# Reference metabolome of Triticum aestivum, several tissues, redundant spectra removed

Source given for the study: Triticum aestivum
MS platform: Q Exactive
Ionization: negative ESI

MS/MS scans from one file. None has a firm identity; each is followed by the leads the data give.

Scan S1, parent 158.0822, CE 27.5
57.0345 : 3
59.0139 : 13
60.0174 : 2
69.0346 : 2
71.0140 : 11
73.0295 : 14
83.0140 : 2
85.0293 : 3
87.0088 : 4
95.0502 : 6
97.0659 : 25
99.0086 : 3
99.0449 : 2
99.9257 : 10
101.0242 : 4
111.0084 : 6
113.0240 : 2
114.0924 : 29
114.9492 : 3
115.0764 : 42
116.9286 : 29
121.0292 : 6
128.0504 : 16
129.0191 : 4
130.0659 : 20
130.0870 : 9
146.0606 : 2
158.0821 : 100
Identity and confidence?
Likely formula C7H13NO3 ([M-H]-, ion C7H12NO3-). Estimated probability 0.84.
Assigned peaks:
  158.0821 precursor
  130.0870 C6H12NO2- loss of CO
  115.0764 C6H11O2- loss of HNCO
  114.0924 C6H12NO- loss of CO2
  113.0240 C5H5O3- loss of C2H7N
  101.0242 C4H5O3- loss of C3H7N
  99.0449 C5H7O2- loss of C2H5NO
  99.0086 C4H3O3- loss of C3H9N
  97.0659 C6H9O- loss of CH3NO2
  95.0502 C6H7O- loss of CH5NO2
  87.0088 C3H3O3- loss of C4H9N
  85.0293 C4H5O2- loss of C3H7NO
  83.0140 C4H3O2- loss of C3H9NO
  73.0295 C3H5O2- loss of C4H7NO
  71.0140 C3H3O2- loss of C4H9NO
  69.0346 C4H5O- loss of C3H7NO2
  59.0139 C2H3O2- loss of C5H9NO
  57.0345 C3H5O-

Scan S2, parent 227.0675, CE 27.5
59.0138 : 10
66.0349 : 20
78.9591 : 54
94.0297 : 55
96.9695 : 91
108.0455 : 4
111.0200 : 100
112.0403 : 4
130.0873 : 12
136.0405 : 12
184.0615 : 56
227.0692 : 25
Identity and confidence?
[M-H]- of C9H12N2O5; best candidate, uncertain: deoxyuridine, O=c1ccn(C2CC(O)C(CO)O2)c(=O)[nH]1. Class: Pyrimidine nucleosides. Estimated probability 0.57.
Assigned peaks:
  227.0692 precursor
  184.0615 C8H10NO4- loss of HNCO
  136.0405 C7H6NO2- loss of C2H5NO3
  112.0403 C5H6NO2-
  111.0200 C4H3N2O2-
  94.0297 C5H4NO-
  66.0349 C4H4N-
  59.0138 C2H3O2-
Ranked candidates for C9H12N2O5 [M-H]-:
  0.57 deoxyuridine, O=c1ccn(C2CC(O)C(CO)O2)c(=O)[nH]1
  0.04 O=c1ccn(C2CC(O)(CO)CO2)c(=O)[nH]1
  0.03 O=c1ccn(C2CC(O)C(O)CO2)c(=O)[nH]1 (in silico)
  0.36 not listed

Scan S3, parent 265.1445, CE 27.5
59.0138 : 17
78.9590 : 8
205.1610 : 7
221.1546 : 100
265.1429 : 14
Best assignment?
Likely formula C15H22O4 ([M-H]-, ion C15H21O4-). Estimated probability 0.83.
Assigned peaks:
  265.1429 precursor
  221.1546 C14H21O2- loss of CO2
  59.0138 C2H3O2-
Ranked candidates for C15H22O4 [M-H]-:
  0.28 Deoxyartemisinin, CC1CCC2C(C)C(=O)OC3OC4(C)CCC1C32O4
  0.10 Avenaciolide, C=C1C(=O)OC2C(=O)OC(CCCCCCCC)C12
  0.03 Ochracene C, CC1=CC(C(CCC(=O)O)C(=O)O)=C(C)CCC1C
  0.59 not listed

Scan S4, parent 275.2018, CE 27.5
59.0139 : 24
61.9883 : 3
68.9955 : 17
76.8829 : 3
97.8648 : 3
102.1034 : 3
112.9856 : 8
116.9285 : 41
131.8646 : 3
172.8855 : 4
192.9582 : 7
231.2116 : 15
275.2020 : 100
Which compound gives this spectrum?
Neutral losses: CO2 to 231.2116. Small ions: 102.1034 C4H12N3-, 59.0139 C2H3O2-.

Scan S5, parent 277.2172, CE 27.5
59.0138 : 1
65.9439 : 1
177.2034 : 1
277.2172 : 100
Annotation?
Likely formula C18H30O2 ([M-H]-, ion C18H29O2-).

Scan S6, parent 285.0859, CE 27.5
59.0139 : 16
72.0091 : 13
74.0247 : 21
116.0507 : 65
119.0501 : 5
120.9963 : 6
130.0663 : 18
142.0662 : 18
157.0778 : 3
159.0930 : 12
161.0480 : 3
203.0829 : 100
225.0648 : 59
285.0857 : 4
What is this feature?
Tentative formulas, best first: C13H12F3N2O2- 0.51. If right, neutral C13H13F3N2O2, [M-H]-. If C13H12F3N2O2-: fragment formulas: 225.0648 C11H8F3N2-, 203.0829 C11H11N2O2-, 119.0501 C8H7O-, 74.0247 C2H4NO2-, 72.0091 C2H2NO2-, 59.0139 C2H3O2-. Neutral losses: C2H4O2 to 225.0648.

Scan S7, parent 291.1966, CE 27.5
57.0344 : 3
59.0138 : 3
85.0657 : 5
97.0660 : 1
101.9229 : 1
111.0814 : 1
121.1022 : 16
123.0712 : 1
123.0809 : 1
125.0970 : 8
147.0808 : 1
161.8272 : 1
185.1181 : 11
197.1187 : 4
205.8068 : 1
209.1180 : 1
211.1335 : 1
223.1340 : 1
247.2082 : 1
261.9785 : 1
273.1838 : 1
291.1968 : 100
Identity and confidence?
Likely the lipid FA 18:4;O (C18H28O3, [M-H]-). Estimated probability 0.80.
Assigned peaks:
  291.1968 precursor
  223.1340 C13H19O3- loss of C5H8
  211.1335 C12H19O3- loss of C6H8
  209.1180 C12H17O3- loss of C6H10
  197.1187 C11H17O3- loss of C7H10
  185.1181 C10H17O3-
  147.0808 C10H11O-
  125.0970 C8H13O-
  123.0809 C8H11O-
  121.1022 C9H13-
  111.0814 C7H11O-
  97.0660 C6H9O-
  85.0657 C5H9O-
  59.0138 C2H3O2-
  57.0344 C3H5O-

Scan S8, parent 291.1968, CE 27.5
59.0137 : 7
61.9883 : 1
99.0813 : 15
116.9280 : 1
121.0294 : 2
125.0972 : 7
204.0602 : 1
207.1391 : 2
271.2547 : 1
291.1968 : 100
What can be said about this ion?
Likely formula C18H28O3 ([M-H]-, ion C18H27O3-). Estimated probability 0.78.
Assigned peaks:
  291.1968 precursor
  207.1391 C13H19O2- loss of C5H8O
  125.0972 C8H13O-
  121.0294 C7H5O2-
  99.0813 C6H11O-
  59.0137 C2H3O2-

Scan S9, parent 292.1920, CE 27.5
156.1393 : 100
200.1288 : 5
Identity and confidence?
[M-H]- of C17H27NO3, probably Nonivamide, CCCCCCCCC(=O)NCc1ccc(O)c(OC)c1. Class: Phenols. Estimated probability 0.73.
Assigned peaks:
  200.1288 C10H18NO3- loss of C7H8
  156.1393 C9H18NO- (piece *NC(=O)CCCCCCCC)
Ranked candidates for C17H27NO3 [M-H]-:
  0.73 Nonivamide, CCCCCCCCC(=O)NCc1ccc(O)c(OC)c1
  0.16 Nordihydrocapsaicin, COc1cc(CNC(=O)CCCCCC(C)C)ccc1O
  0.11 not listed

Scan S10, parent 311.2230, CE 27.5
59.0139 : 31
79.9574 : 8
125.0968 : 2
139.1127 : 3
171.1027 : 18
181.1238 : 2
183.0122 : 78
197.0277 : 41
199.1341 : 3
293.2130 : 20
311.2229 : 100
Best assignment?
Ion formula probably C18H31O4-. This spectrum alone may not be enough to confirm it.

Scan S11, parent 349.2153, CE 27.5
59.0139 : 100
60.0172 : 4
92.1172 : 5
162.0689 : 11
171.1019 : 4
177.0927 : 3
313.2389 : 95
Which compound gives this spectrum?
Ion formula probably C18H34ClO4-. Estimated probability 0.85.
Assigned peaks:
  313.2389 C18H33O4- loss of HCl
  171.1019 C9H15O3-
  59.0139 C2H3O2-
Ranked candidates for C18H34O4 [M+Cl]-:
  0.11 18-hydroxy-(9,10)-epoxy-octadecanoate, O=C(O)CCCCCCCC1OC1CCCCCCCCO
  0.89 not listed

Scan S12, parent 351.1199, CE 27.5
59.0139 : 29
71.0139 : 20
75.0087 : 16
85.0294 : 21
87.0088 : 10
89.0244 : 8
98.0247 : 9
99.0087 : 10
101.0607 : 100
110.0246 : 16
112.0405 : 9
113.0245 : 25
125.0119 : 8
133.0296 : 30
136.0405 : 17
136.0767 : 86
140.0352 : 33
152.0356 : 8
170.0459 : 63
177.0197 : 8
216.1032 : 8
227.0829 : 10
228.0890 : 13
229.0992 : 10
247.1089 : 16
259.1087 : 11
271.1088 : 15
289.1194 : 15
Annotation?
Tentative formulas, best first: C16H19N2O7- 0.80. If right, neutral C16H20N2O7, [M-H]-. If C16H19N2O7-: assigned ions: 289.1194 C15H17N2O4-, 271.1088 C15H15N2O3-, 259.1087 C14H15N2O3-, 247.1089 C13H15N2O3-, 227.0829 C13H11N2O2-, 216.1032 C13H14NO2-, 177.0197 C9H5O4-, 170.0459 C7H8NO4-, 152.0356 C7H6NO3-, 140.0352 C6H6NO3-, 136.0767 C8H10NO-, 136.0405 C7H6NO2-, 133.0296 C8H5O2-, 113.0245 C5H5O3-, 112.0405 C5H6NO2-, 110.0246 C5H4NO2-, 101.0607 C5H9O2-, 99.0087 C4H3O3-, 98.0247 C4H4NO2-, 89.0244 C3H5O3-, 87.0088 C3H3O3-, 85.0294 C4H5O2-, 75.0087 C2H3O3-, 71.0139 C3H3O2-, 59.0139 C2H3O2-.

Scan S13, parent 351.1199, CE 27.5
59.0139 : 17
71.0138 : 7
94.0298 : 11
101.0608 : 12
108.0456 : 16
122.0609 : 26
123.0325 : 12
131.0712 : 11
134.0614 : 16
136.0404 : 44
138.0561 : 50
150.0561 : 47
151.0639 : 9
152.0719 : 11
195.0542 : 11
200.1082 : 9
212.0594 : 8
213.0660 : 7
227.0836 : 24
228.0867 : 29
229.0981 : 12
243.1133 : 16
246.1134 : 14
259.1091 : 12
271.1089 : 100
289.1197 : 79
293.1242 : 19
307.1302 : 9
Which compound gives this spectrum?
Likely formula C16H20N2O7 ([M-H]-, ion C16H19N2O7-). Estimated probability 0.71.
Assigned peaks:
  307.1302 C15H19N2O5- loss of CO2
  289.1197 C15H17N2O4- loss of CH2O3
  271.1089 C15H15N2O3- loss of CH4O4
  259.1091 C14H15N2O3- loss of C2H4O4
  246.1134 C14H16NO3-
  243.1133 C14H15N2O2-
  229.0981 C13H13N2O2-
  228.0867 C10H14NO5-
  213.0660 C12H9N2O2-
  200.1082 C13H14NO-
  195.0542 C9H9NO4-•
  152.0719 C8H10NO2-
  150.0561 C8H8NO2-
  138.0561 C7H8NO2-
  136.0404 C7H6NO2-
  134.0614 C8H8NO-
  131.0712 C6H11O3-
  123.0325 C6H5NO2-•
  122.0609 C7H8NO-
  108.0456 C6H6NO-
  101.0608 C5H9O2-
  94.0298 C5H4NO-
  71.0138 C3H3O2-
  59.0139 C2H3O2-

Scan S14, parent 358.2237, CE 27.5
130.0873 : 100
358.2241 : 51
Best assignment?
Likely formula C18H33NO6 ([M-H]-, ion C18H32NO6-). Estimated probability 0.77.
Assigned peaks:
  358.2241 precursor
  130.0873 C6H12NO2-

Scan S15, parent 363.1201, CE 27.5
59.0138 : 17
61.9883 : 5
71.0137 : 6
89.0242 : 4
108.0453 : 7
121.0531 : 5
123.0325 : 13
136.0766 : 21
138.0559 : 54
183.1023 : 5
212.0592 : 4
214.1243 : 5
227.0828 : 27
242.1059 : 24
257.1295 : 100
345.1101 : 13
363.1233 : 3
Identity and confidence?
Ion formula probably C17H19N2O7-. Estimated probability 0.57.
Assigned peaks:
  363.1233 precursor
  257.1295 C15H17N2O2-
  242.1059 C14H14N2O2-•
  227.0828 C13H11N2O2-
  214.1243 C14H16NO-
  183.1023 C10H15O3-
  138.0559 C7H8NO2-
  136.0766 C8H10NO-
  123.0325 C6H5NO2-•
  108.0453 C6H6NO-
  89.0242 C3H5O3-
  71.0137 C3H3O2-
  59.0138 C2H3O2-

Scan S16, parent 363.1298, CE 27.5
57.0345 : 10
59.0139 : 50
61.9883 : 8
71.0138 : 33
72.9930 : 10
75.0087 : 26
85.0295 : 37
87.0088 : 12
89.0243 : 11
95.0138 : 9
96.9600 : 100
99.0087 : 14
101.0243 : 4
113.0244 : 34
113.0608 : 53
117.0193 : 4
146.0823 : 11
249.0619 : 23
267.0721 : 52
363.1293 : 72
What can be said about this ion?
Composition C15H23O10-; not identified further. Estimated probability 1.00.
Assigned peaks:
  363.1293 precursor
  267.0721 C9H15O9- loss of C6H8O
  249.0619 C9H13O8-
  113.0608 C6H9O2-
  113.0244 C5H5O3-
  99.0087 C4H3O3-
  95.0138 C5H3O2-
  89.0243 C3H5O3-
  87.0088 C3H3O3-
  85.0295 C4H5O2-
  75.0087 C2H3O3-
  72.9930 C2HO3-
  71.0138 C3H3O2-
  59.0139 C2H3O2-
  57.0345 C3H5O-

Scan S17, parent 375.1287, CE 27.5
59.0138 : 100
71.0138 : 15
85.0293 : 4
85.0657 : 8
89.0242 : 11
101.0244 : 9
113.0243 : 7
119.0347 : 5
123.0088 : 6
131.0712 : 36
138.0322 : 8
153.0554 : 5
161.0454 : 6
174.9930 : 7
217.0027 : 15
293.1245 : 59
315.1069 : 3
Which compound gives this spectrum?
Tentative formulas, best first: C16H23O10- 0.63. If right, neutral C16H24O10, [M-H]-. If C16H23O10-: fragments: 293.1245 C12H21O8-, 161.0454 C6H9O5-, 153.0554 C8H9O3-, 131.0712 C6H11O3-, 119.0347 C4H7O4-, 113.0243 C5H5O3-, 101.0244 C4H5O3-, 89.0242 C3H5O3-, 85.0657 C5H9O-, 85.0293 C4H5O2-, 71.0138 C3H3O2-, 59.0138 C2H3O2-.

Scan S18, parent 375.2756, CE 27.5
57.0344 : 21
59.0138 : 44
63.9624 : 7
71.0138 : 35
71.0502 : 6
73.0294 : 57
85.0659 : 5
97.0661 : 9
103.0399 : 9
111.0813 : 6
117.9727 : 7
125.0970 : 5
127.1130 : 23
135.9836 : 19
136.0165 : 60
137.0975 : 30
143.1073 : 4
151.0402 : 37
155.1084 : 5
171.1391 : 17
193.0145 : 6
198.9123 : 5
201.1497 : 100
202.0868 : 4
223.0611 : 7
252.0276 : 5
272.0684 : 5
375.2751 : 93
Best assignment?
Ion formula probably C20H39O6-. Estimated probability 0.53.
Assigned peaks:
  375.2751 precursor
  201.1497 C11H21O3-
  171.1391 C10H19O2-
  155.1084 C9H15O2-
  151.0402 C8H7O3-
  143.1073 C8H15O2-
  137.0975 C9H13O-
  127.1130 C8H15O-
  125.0970 C8H13O-
  111.0813 C7H11O-
  103.0399 C4H7O3-
  97.0661 C6H9O-
  85.0659 C5H9O-
  73.0294 C3H5O2-
  71.0502 C4H7O-
  71.0138 C3H3O2-
  59.0138 C2H3O2-
  57.0344 C3H5O-
Ranked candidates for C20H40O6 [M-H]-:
  0.37 2-(hydroxymethyl)-6-tetradecoxyoxane-3,4,5-triol, CCCCCCCCCCCCCCOC1OC(CO)C(O)C(O)C1O
  0.63 not listed

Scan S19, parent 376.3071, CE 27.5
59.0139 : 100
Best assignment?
Ion formula probably C20H42NO5-. Estimated probability 0.81.
Assigned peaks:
  59.0139 C2H3O2-
